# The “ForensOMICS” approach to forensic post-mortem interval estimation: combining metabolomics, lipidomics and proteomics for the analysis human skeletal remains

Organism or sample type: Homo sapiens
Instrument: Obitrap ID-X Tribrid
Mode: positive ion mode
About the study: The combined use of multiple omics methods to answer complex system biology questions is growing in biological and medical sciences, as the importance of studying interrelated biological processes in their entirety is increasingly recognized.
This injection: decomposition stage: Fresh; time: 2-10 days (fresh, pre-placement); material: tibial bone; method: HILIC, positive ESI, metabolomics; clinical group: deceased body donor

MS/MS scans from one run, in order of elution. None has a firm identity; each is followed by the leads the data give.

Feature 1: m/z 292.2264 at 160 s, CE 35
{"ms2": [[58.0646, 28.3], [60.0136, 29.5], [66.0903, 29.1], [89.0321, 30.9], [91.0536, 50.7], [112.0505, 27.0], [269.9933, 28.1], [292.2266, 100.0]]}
Ion C18H30NO2+, likely [M+H]+ of C18H29NO2; structure open.

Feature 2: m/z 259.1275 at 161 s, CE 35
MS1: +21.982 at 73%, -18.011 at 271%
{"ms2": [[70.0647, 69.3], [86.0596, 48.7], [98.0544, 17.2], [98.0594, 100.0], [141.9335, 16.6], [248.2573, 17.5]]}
Assigned ions: 98.0594 C5H8NO+, 86.0596 C4H8NO+, 70.0647 C4H8N+. Ion C11H19N2O5+, likely [M+H]+ of C11H18N2O5; structure open. Estimated probability 0.83.

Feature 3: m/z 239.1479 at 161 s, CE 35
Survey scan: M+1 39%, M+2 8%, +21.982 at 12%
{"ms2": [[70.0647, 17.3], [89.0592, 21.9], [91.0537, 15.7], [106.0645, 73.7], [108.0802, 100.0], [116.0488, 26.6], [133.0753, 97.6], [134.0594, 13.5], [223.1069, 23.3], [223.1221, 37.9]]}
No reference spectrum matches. No formula scored well.

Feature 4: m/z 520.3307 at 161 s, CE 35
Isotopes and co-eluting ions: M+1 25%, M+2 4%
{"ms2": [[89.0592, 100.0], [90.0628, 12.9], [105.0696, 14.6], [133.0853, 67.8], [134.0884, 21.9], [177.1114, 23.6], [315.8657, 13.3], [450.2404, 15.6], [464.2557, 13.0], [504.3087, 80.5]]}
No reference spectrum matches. No formula scored well.

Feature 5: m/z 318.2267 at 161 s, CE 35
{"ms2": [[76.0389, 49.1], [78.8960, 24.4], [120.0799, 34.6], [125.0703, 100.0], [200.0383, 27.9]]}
The ion is C16H32NO5+. A better scan would help confirm this. Much of the strong signal is not assigned to this ion.

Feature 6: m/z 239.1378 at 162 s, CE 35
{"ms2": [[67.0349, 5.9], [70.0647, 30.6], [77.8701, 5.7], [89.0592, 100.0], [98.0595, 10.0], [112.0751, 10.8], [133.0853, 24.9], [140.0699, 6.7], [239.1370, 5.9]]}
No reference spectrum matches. No formula scored well. The spectrum may be mixed.

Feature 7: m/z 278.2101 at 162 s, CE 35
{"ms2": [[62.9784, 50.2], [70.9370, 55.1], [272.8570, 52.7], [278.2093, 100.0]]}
Best ion formula, uncertain: C17H28NO2+.

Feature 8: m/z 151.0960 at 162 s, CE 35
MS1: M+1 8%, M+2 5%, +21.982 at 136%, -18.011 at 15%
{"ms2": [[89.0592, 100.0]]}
[M+H]+ of C6H14O4, probably Triethylene glycol, OCCOCCOCCO. Likely class: Organooxygen compounds. Estimated probability 0.81.
Ranked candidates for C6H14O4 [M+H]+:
0.81 Triethylene glycol, OCCOCCOCCO
0.19 something else

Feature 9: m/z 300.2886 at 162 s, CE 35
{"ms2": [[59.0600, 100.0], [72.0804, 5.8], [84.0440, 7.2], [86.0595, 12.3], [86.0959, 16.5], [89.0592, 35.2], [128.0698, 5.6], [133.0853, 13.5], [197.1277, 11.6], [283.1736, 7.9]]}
The ion is C18H38NO2+. A better scan would help confirm this. Much of the strong signal is not assigned to this ion.

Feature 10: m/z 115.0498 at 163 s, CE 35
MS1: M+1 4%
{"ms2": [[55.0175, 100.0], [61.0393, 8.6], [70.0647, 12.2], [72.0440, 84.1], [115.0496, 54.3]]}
Main product ions: 72.0440 C3H6NO+, 55.0175 C3H3O+. Ion C4H7N2O2+, likely [M+H]+ of C4H6N2O2; structure open. Estimated probability 0.85.
Ranked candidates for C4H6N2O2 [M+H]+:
0.12 N-carbamoylprop-2-enamide, C=CC(=O)NC(N)=O
0.07 5,6-Dihydrouracil, O=C1CCNC(=O)N1
0.81 something else

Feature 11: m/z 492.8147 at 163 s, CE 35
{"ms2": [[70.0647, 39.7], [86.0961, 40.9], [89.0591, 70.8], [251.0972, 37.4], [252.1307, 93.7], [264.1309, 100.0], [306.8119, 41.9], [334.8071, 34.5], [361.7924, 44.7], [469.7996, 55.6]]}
Likely inorganic or metal-containing ion. A better scan would help confirm this. Estimated probability 0.78. The spectrum may be mixed.

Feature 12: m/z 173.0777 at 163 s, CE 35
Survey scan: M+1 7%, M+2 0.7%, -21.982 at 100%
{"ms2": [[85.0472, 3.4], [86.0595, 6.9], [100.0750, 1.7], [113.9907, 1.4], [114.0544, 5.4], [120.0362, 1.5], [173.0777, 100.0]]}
The ion is C6H14NaO4+. Another ion of the same compound would help confirm this.

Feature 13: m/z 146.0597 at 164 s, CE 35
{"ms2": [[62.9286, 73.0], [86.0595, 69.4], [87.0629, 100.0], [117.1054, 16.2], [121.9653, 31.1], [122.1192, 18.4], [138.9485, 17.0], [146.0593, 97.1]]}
Best ion formula, uncertain: C9H8NO+. Much of the strong signal is not assigned to this ion. The spectrum may be mixed.

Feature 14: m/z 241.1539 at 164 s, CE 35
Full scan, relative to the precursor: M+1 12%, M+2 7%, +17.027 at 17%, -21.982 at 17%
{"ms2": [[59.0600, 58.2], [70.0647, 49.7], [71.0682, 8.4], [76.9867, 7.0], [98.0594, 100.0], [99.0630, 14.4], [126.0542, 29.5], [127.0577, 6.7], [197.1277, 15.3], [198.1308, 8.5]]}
Ion C12H21N2O3+, likely [M+H]+ of C12H20N2O3; structure open. Likely class: Carboxylic acids and derivatives. Estimated probability 0.71.
Ranked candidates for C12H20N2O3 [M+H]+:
0.39 CC(=O)C(NC(=O)CN1CCCC1=O)C(C)C
0.61 something else

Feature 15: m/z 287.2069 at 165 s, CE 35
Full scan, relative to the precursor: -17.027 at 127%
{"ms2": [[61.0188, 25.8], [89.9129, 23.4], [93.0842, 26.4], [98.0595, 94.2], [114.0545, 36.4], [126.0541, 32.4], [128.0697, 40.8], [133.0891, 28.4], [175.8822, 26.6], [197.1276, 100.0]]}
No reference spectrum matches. Ranked ion formulas (unconfirmed): C13H27N4O3+ (60% of fragment height).

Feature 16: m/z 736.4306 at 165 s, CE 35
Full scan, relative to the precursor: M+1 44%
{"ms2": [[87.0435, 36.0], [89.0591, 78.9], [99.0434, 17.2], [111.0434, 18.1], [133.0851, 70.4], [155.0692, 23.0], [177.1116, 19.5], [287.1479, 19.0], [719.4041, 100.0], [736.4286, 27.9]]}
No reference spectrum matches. Ranked ion formulas (unconfirmed): C32H66NO17+ (69% of fragment height); C36H63N3NaO11+ (73% of fragment height). If right, neutral C32H62O17, [M+NH4]+. Neutral losses: NH3 to 719.4041.

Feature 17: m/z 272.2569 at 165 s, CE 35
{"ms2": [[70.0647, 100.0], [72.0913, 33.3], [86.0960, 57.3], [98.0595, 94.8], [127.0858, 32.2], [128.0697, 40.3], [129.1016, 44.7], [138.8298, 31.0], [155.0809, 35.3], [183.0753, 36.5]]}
The ion is C16H34NO2+. A better scan would help confirm this.

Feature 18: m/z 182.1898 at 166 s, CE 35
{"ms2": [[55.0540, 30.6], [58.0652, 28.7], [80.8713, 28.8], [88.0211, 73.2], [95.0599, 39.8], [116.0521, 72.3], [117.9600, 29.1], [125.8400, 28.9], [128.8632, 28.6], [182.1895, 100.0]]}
Main product ions: 58.0652 C3H8N+, 55.0540 C4H7+. Ion C12H24N+, likely [M+H]+ of C12H23N; structure open. Much of the strong signal is not assigned to this ion.

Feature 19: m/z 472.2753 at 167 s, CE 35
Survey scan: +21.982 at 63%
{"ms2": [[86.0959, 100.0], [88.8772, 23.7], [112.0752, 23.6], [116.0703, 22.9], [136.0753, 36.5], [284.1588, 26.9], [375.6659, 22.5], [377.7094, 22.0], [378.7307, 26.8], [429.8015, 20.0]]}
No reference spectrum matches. No formula scored well.

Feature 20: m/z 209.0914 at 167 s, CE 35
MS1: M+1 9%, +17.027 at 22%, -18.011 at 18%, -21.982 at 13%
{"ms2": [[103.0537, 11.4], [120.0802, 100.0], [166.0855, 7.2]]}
[M+H]+ of C10H12N2O3; best candidate, uncertain: N-carbamoylphenylalanine, NC(=O)NC(Cc1ccccc1)C(=O)O. Estimated probability 0.66.
Ranked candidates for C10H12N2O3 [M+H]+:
0.66 N-carbamoylphenylalanine, NC(=O)NC(Cc1ccccc1)C(=O)O
0.34 something else

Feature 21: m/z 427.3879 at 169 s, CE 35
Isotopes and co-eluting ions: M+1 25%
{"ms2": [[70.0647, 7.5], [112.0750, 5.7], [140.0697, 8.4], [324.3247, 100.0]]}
[M+H]+ of C25H50N2O3; a weak lead is carboxymethyl-dimethyl-[3-(octadecanoylamino)propyl]azanium, CCCCCCCCCCCCCCCCCC(=O)NCCC[N+](C)(C)CC(=O)[O-] or something close to it. Estimated probability 0.52.
Ranked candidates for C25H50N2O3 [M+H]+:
0.52 carboxymethyl-dimethyl-[3-(octadecanoylamino)propyl]azanium, CCCCCCCCCCCCCCCCCC(=O)NCCC[N+](C)(C)CC(=O)[O-]
0.03 CC(C)CCCCCCCCCCCCCCC(=O)NCCC[N+](C)(C)CC(=O)[O-]
0.45 something else

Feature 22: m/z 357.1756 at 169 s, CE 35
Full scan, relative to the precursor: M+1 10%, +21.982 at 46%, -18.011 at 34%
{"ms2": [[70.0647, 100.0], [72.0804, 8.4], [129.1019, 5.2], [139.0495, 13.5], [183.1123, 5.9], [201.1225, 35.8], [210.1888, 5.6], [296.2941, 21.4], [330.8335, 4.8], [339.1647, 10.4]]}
Fragments: 339.1647 C15H23N4O5+, 201.1225 C9H17N2O3+, 183.1123 C9H15N2O2+, 139.0495 C6H7N2O2+, 72.0804 C4H10N+, 70.0647 C4H8N+. Best ion formula, uncertain: C15H25N4O6+. Estimated probability 0.66.

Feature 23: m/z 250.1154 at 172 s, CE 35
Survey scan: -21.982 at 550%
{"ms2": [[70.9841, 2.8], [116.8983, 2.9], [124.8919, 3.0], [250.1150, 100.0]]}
The ion is C10H17N3NaO3+. Another ion of the same compound would help confirm this.

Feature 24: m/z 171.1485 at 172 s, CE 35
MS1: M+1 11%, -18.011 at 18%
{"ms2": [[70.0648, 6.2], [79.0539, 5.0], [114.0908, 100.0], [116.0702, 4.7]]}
Ion C9H19N2O+, likely [M+H]+ of C9H18N2O; structure open. Estimated probability 0.84.

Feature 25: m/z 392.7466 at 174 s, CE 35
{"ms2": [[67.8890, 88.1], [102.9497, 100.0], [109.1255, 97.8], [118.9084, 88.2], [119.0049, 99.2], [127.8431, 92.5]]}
Likely inorganic or metal-containing ion. Estimated probability 0.65.

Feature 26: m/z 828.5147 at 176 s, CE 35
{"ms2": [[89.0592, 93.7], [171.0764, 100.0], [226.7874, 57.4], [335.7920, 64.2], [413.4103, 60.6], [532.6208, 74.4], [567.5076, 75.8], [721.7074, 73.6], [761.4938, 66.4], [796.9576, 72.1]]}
Best ion formula, uncertain: C36H78NO19+. A better scan would help confirm this. Much of the strong signal is not assigned to this ion.

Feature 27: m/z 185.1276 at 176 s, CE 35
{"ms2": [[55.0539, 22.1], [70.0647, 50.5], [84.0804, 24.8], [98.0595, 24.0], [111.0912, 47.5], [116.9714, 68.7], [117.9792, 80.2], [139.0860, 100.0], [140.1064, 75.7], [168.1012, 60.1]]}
Assigned ions: 140.1064 C8H14NO+, 139.0860 C7H11N2O+. Best ion formula, uncertain: C9H17N2O2+. Estimated probability 0.65. The spectrum may be mixed.

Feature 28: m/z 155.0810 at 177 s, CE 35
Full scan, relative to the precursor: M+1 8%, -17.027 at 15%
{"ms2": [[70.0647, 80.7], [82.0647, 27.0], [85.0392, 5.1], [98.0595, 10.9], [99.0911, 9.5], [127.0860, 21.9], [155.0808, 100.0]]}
Main product ions: 127.0860 C6H11N2O+, 99.0911 C5H11N2+, 98.0595 C5H8NO+, 85.0392 C3H5N2O+, 82.0647 C5H8N+, 70.0647 C4H8N+. [M+H]+ of C7H10N2O2; probably Cyclo-prolylglycine, O=C1NCC(=O)N2CCCC12 or a near isomer. Estimated probability 0.74.
Ranked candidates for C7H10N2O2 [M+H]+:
0.46 Cyclo-prolylglycine, O=C1NCC(=O)N2CCCC12
0.54 something else

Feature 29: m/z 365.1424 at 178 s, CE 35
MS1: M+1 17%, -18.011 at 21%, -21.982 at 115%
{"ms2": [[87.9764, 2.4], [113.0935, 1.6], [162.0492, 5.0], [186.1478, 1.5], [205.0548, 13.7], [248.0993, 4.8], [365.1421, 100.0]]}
Ion C14H22N4NaO6+, likely [M+Na]+ of C14H22N4O6; structure open. Another ion of the same compound would help confirm this. Estimated probability 0.85.

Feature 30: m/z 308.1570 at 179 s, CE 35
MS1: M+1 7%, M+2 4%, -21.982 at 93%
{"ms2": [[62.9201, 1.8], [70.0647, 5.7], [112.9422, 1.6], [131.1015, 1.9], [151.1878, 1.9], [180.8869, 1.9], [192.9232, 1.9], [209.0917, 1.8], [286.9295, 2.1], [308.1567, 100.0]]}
The ion is C13H23N3NaO4+. Another ion of the same compound would help confirm this.

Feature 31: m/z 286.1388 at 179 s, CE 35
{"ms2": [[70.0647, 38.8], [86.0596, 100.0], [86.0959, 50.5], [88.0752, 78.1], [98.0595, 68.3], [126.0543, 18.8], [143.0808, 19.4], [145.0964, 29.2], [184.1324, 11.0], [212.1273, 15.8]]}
Best ion formula, uncertain: C12H20N3O5+. Estimated probability 0.83. The spectrum may be mixed.
Ranked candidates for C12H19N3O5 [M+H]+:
0.09 Glycyl-prolyl-hydroxyproline, NCC(=O)N1CCCC1C(=O)N1CC(O)CC1C(=O)O
0.03 NCC(=O)N1CC(O)CC1C(=O)N1CCCC1C(=O)O
0.88 something else

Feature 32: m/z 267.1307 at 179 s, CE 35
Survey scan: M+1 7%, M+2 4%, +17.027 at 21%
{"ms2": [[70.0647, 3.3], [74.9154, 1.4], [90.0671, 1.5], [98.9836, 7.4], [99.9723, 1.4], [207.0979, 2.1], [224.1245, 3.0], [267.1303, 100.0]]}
Best ion formula, uncertain: C11H20N2NaO4+. A better scan would help confirm this. Estimated probability 0.87.

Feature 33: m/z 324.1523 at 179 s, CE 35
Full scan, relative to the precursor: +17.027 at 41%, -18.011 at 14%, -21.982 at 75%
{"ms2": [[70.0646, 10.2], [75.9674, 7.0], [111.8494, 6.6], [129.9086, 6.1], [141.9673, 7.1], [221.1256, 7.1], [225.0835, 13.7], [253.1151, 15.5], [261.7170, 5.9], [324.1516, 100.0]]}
Best ion formula, uncertain: C13H23N3NaO5+. Another ion of the same compound would help confirm this. Estimated probability 0.76.

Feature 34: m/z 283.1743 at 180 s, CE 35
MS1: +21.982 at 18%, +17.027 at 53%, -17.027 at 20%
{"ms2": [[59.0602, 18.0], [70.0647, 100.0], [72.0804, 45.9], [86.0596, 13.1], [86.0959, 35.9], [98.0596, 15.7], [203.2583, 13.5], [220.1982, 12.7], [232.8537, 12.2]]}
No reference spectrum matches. No formula scored well.
